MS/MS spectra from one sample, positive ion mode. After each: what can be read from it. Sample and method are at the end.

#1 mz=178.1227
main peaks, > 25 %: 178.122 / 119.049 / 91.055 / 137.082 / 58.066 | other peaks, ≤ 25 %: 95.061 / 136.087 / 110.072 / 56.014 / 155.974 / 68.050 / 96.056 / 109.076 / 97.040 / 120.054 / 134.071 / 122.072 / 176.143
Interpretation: Neutral losses: C3H9N to 119.049. Peaks explained: 119.049 C8H7O+, 91.055 C7H7+, 58.066 C3H8N+. Ion C11H16NO+, likely [M]+ of C11H16NO; structure open. Confidence 0.80. Retention 335 s.
Chance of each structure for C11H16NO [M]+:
  0.32 trimethyl(phenacyl)azanium, C[N+](C)(C)CC(=O)c1ccccc1
  0.04 (3-formylphenyl)methyl-trimethylazanium, C[N+](C)(C)Cc1cccc(C=O)c1
  0.03 (2-formylphenyl)methyl-trimethylazanium, C[N+](C)(C)Cc1ccccc1C=O
  0.61 other

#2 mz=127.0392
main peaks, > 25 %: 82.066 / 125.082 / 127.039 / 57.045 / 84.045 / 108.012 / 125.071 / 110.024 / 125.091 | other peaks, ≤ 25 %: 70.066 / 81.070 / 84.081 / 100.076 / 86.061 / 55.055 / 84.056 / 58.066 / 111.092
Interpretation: Fragments with one fitting formula: 57.045 C2H5N2+, 55.055 C4H7+. Formula: undetermined. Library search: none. Retention 341 s.

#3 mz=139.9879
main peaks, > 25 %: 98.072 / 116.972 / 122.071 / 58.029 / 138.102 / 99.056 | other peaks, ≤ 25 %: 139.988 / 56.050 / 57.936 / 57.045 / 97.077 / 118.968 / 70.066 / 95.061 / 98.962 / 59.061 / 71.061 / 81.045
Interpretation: Reads as inorganic or metal-containing ion. This scan alone may not settle the call. Confidence 0.78. Retention 331 s.

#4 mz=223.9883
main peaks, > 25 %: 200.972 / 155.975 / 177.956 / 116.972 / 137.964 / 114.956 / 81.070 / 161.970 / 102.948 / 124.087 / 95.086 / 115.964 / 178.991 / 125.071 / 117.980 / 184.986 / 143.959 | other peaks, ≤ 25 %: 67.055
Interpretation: Reads as inorganic or metal-containing ion. This scan alone may not settle the call. Confidence 0.78. Retention 330 s.

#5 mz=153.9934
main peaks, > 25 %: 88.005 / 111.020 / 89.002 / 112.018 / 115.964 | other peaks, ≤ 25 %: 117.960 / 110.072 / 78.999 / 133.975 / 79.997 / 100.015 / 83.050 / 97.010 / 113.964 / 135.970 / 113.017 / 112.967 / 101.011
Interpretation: Formula: undetermined. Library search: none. Retention 339 s.

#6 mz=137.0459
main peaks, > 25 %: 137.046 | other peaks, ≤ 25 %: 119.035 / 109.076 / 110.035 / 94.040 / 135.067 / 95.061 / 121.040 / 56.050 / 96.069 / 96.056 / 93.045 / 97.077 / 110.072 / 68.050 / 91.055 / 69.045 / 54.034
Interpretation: Neutral losses: H2O to 119.035, HCN to 110.035, HNCO to 94.040. Assigned ions: 119.035 C5H3N4+, 110.035 C4H4N3O+. Ion C5H5N4O+, likely [M+H]+ of C5H4N4O; structure open. Retention 335 s.

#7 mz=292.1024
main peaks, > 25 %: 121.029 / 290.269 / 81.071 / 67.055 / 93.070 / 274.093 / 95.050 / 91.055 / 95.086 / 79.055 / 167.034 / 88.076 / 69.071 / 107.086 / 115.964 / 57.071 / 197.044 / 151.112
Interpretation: Neutral losses: H2O to 274.093. Fragments: 121.029 C7H5O2+, 93.070 C7H9+, 81.071 C6H9+, 67.055 C5H7+. Ion C11H18NO8+, likely [M+H]+ of C11H17NO8; structure open. Confidence 0.73. Retention 340 s.
Chance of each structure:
  0.18 5-N-Acetyl-2-deoxy-2,3-didehydro-neuraminic acid, CC(=O)NC1C(O)C=C(C(=O)O)OC1C(O)C(O)CO as [M+H]+
  0.18 N-acetylneuraminate, CC(=O)NC1C(O)CC(O)(C(=O)O)OC1C(O)C(O)CO as [M+H-H2O]+
  0.10 CC(=O)NC1C2CC(O)(OC1C(O)C(O)CO)C(=O)O2 as [M+H]+
  0.04 N-acetyl-2,7-anhydro-alpha-neuraminic acid, CC(=O)NC1C(O)CC2(C(=O)O)OC(C(O)CO)C1O2 as [M+H]+
  0.04 CC(=O)NC1C=C(C(=O)O)OC(C(O)C(O)CO)C1O as [M+H]+
  0.46 other

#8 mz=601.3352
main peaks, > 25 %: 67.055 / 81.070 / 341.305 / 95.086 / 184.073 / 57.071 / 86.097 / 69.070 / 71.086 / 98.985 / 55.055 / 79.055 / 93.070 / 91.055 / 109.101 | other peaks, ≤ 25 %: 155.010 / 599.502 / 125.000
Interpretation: Fragments with one fitting formula: 95.086 C7H11+, 86.097 C5H12N+, 81.070 C6H9+, 71.086 C5H11+, 69.070 C5H9+, 67.055 C5H7+, 57.071 C4H9+, 55.055 C4H7+. Formula: undetermined. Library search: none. Retention 341 s.

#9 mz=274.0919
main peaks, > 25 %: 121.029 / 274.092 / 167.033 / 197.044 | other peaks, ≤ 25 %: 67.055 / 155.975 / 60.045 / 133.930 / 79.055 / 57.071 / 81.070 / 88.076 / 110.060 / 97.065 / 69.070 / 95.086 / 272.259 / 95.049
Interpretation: Fragment formulas: 167.033 C8H7O4+, 121.029 C7H5O2+. Tentatively 5-N-Acetyl-2-deoxy-2,3-didehydro-neuraminic acid, CC(=O)NC1C(O)C=C(C(=O)O)OC1C(O)C(O)CO or a related isomer (C11H17NO8, [M+H-H2O]+). Confidence 0.51. Retention 341 s.
Chance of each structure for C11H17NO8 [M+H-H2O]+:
  0.27 5-N-Acetyl-2-deoxy-2,3-didehydro-neuraminic acid, CC(=O)NC1C(O)C=C(C(=O)O)OC1C(O)C(O)CO
  0.06 CC(=O)NC1C2CC(O)(OC1C(O)C(O)CO)C(=O)O2
  0.67 other

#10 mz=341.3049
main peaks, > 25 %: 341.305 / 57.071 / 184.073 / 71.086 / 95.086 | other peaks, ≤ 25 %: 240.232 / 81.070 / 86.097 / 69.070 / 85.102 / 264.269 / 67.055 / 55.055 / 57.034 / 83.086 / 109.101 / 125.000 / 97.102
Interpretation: Fragments with one fitting formula: 95.086 C7H11+, 86.097 C5H12N+, 85.102 C6H13+, 81.070 C6H9+, 71.086 C5H11+, 69.070 C5H9+, 67.055 C5H7+, 57.071 C4H9+. Formula: undetermined. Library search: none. Retention 341 s.

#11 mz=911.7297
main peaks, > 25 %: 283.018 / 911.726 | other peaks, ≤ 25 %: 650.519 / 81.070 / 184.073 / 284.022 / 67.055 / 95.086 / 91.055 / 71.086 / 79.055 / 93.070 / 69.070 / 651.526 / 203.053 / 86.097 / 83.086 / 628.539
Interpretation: Tentative composition C55H100NaO8+. This ion alone may not settle the call. Retention 335 s.

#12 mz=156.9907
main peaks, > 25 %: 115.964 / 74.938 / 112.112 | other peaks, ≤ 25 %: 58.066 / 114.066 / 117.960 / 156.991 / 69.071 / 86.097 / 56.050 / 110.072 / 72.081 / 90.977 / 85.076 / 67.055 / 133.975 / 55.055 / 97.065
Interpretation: Reads as inorganic or metal-containing ion. This scan alone may not settle the call. Confidence 0.78. Retention 335 s.

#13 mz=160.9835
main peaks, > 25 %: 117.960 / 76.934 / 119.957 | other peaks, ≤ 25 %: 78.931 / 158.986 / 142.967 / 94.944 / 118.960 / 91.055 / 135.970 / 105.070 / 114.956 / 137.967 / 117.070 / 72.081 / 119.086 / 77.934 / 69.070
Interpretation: Reads as inorganic or metal-containing ion. Confidence 0.80. Retention 340 s.

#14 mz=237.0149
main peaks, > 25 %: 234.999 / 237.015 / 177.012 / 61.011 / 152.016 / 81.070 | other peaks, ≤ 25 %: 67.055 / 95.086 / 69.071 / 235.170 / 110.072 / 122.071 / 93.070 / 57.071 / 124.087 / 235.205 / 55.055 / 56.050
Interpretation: Fragments: 177.012 C8H5N2OS+, 152.016 C7H6NOS+, 61.011 C2H5S+. Tentative composition C10H9N2OS2+. Retention 329 s.

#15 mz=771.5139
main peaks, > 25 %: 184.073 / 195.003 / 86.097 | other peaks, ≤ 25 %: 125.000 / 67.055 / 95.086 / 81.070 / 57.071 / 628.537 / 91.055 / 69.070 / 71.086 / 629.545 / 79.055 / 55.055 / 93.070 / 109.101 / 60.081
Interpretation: Fragments with one fitting formula: 95.086 C7H11+, 91.055 C7H7+, 86.097 C5H12N+, 81.070 C6H9+, 71.086 C5H11+, 69.070 C5H9+, 67.055 C5H7+, 57.071 C4H9+. Formula: undetermined. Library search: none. Retention 331 s.

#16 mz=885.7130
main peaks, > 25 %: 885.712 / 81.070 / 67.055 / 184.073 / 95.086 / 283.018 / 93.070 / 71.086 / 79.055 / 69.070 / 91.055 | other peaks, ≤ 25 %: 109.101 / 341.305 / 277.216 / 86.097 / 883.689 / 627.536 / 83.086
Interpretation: Fragments with one fitting formula: 95.086 C7H11+, 93.070 C7H9+, 91.055 C7H7+, 81.070 C6H9+, 79.055 C6H7+, 71.086 C5H11+, 69.070 C5H9+, 67.055 C5H7+. Formula: undetermined. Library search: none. Retention 330 s.

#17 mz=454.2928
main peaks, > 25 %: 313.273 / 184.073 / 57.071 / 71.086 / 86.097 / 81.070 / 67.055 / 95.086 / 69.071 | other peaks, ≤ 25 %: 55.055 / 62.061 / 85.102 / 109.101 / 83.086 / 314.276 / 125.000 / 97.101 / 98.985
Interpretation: Main product ions: 184.073 C5H15NO4P+, 86.097 C5H12N+, 71.086 C5H11+, 57.071 C4H9+. The ion is C21H45NO7P+. Likely class: Glycerophospholipids. Confidence 1.00. Retention 341 s.

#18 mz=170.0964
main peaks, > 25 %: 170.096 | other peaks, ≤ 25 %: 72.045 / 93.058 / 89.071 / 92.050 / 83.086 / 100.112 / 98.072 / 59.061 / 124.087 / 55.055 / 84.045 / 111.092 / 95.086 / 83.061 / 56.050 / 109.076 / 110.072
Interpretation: Neutral losses: C6H6 to 92.050. Main product ions: 92.050 C6H6N+, 56.050 C3H6N+, 55.055 C4H7+. The ion is C12H12N+. Retention 332 s.

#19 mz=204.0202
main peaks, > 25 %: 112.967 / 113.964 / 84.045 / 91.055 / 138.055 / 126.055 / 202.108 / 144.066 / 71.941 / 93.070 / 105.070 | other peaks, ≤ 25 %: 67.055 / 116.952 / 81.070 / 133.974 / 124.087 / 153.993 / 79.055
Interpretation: Formula: undetermined. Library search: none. Retention 341 s.

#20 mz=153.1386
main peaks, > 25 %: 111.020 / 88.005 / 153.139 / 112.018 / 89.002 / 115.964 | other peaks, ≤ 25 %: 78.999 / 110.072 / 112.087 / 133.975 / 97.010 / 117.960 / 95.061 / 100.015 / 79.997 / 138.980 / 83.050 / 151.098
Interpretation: Tentative composition C9H17N2+. This scan alone may not settle the call. Some main peaks are unassigned, so the spectrum may be mixed. Retention 335 s.

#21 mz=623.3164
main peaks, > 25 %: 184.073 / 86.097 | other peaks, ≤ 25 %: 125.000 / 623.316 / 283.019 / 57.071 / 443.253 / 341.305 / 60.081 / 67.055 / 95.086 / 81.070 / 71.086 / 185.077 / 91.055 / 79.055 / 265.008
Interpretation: Fragments with one fitting formula: 95.086 C7H11+, 86.097 C5H12N+, 81.070 C6H9+, 71.086 C5H11+, 67.055 C5H7+, 60.081 C3H10N+, 57.071 C4H9+. Formula: undetermined. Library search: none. Retention 337 s.

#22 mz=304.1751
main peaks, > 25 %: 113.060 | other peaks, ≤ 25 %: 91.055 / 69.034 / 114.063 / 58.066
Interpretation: Fragment formulas: 113.060 C6H9O2+, 91.055 C7H7+. [M+NH4]+ of C14H22O6, probably C=C(C)C(=O)OCCOCCOCCOC(=O)C(=C)C. Confidence 0.75. Retention 329 s.
Chance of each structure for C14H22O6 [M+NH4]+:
  0.75 C=C(C)C(=O)OCCOCCOCCOC(=O)C(=C)C
  0.25 other

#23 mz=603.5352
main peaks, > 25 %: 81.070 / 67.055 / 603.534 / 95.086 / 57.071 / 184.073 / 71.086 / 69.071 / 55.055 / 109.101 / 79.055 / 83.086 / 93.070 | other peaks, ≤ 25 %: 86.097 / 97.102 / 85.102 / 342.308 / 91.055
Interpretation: Fragments with one fitting formula: 109.101 C8H13+, 95.086 C7H11+, 81.070 C6H9+, 71.086 C5H11+, 69.071 C5H9+, 67.055 C5H7+, 57.071 C4H9+, 55.055 C4H7+. Formula: undetermined. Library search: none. Retention 338 s.

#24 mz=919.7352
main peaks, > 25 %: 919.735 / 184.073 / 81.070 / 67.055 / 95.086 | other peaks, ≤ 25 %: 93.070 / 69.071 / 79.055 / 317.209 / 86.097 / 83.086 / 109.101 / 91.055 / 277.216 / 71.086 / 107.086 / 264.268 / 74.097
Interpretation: Fragments with one fitting formula: 95.086 C7H11+, 93.070 C7H9+, 86.097 C5H12N+, 83.086 C6H11+, 81.070 C6H9+, 79.055 C6H7+, 69.071 C5H9+, 67.055 C5H7+. Formula: undetermined. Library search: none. Retention 333 s.

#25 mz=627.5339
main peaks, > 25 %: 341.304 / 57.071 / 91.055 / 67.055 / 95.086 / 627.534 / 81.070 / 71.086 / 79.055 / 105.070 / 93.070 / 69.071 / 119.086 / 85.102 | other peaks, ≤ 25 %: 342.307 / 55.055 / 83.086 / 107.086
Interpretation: Fragments: 91.055 C7H7+, 67.055 C5H7+, 57.071 C4H9+. Tentative composition C41H71O4+. Confidence 0.51. Retention 329 s.

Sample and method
Organism: Mus musculus
Instrument: Q Exactive
Run details: extract: methanol-water (1:1); treatment: vehicle; latitude and longitude as deposited: 35.19 N, 97.44 W; method: C8 column, positive mode, Q Exactive; material: heart slices
Title: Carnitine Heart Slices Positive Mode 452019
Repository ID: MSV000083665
